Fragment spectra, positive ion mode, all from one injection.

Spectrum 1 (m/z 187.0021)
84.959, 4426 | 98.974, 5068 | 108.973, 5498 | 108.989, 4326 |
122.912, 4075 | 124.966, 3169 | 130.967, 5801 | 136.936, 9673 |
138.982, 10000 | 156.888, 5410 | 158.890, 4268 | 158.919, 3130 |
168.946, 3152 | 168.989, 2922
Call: Reads as inorganic or metal-containing ion. A better scan would help confirm this. It comes off at 24.5 min.

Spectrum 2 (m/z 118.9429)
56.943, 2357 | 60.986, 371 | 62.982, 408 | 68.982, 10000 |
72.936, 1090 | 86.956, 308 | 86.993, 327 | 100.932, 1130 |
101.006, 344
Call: Reads as inorganic or metal-containing ion. It comes off at 24.4 min.

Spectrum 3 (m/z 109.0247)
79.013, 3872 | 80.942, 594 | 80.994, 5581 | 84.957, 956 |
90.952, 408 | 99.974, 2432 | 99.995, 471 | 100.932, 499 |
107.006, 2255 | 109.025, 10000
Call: Mass differences fit C2H4 to 80.994, CH2O to 79.013. No confident formula. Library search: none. It comes off at 24.7 min.

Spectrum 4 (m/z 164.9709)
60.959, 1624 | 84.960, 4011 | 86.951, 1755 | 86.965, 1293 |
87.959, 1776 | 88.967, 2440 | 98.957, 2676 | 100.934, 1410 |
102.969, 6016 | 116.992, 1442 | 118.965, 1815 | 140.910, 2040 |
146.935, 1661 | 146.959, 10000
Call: Reads as inorganic or metal-containing ion. A better scan would help confirm this. It comes off at 24.8 min.

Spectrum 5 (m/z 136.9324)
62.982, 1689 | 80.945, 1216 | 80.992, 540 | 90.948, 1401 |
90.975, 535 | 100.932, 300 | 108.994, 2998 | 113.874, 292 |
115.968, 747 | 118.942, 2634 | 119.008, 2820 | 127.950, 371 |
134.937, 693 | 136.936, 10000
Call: Reads as inorganic or metal-containing ion. A better scan would help confirm this. It comes off at 24.9 min.

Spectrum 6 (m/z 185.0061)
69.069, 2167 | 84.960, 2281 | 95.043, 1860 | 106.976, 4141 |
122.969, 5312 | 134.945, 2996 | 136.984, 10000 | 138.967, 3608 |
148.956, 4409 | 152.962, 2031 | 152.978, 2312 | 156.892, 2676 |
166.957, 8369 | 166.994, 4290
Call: Reads as inorganic or metal-containing ion. It comes off at 24.5 min.

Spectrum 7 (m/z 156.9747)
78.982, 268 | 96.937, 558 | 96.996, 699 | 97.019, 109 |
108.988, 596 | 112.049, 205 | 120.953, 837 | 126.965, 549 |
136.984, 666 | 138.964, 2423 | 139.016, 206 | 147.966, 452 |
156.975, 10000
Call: Reads as inorganic or metal-containing ion. A better scan would help confirm this. It comes off at 24.5 min.

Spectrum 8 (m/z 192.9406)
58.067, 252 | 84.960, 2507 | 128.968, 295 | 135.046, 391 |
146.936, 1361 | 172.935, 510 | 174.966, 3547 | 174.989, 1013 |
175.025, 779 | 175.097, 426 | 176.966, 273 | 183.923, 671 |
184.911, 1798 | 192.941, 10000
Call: Mass differences fit HF to 172.935, CH2O2 to 146.936. No confident formula. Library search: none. It comes off at 25.0 min.

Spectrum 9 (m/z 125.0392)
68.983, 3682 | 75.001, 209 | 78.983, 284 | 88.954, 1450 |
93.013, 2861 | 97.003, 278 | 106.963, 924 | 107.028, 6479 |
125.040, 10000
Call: Likely aluminium adduct ion: AlC2H10O4+. It comes off at 25.0 min.

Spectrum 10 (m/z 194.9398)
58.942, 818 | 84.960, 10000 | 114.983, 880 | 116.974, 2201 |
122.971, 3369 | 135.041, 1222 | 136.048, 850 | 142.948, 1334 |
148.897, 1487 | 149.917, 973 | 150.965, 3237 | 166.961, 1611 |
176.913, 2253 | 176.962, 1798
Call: Reads as inorganic or metal-containing ion. A better scan would help confirm this. It comes off at 24.8 min.

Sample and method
Acquired on: 6545 Q-TOF LC/MS
Study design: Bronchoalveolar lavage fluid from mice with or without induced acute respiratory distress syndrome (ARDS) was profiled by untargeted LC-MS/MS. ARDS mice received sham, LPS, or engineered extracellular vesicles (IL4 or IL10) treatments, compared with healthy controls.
Run type: blank
Project: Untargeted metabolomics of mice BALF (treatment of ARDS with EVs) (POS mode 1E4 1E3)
